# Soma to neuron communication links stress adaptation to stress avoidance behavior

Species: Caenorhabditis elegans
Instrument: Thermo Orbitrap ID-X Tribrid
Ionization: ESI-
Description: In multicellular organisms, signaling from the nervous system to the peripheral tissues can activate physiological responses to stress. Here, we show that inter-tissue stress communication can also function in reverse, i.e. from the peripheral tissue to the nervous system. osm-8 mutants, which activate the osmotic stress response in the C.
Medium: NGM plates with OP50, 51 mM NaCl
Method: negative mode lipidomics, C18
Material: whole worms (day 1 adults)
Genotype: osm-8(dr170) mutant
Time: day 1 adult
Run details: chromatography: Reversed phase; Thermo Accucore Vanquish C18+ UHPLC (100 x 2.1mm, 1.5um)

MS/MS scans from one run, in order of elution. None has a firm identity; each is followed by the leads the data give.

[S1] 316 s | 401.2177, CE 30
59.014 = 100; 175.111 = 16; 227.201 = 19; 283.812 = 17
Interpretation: Tentative composition C20H33O8-. The spectrum may be mixed.
Assigned peaks: 59.014 C2H3O2-; 227.201 C14H27O2-

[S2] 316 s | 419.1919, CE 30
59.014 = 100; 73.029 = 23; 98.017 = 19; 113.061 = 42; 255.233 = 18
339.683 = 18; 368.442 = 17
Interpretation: Tentative composition C19H31O10-. The spectrum may be mixed.
Assigned peaks: 59.014 C2H3O2-; 73.029 C3H5O2-; 113.061 C6H9O2-

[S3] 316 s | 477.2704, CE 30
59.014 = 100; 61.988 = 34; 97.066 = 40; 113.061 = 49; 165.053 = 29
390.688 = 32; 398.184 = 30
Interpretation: Tentative composition C23H41O10-. Another ion of the same compound would help confirm this. The spectrum may be mixed.
Assigned peaks: 59.014 C2H3O2-; 97.066 C6H9O-; 113.061 C6H9O2-
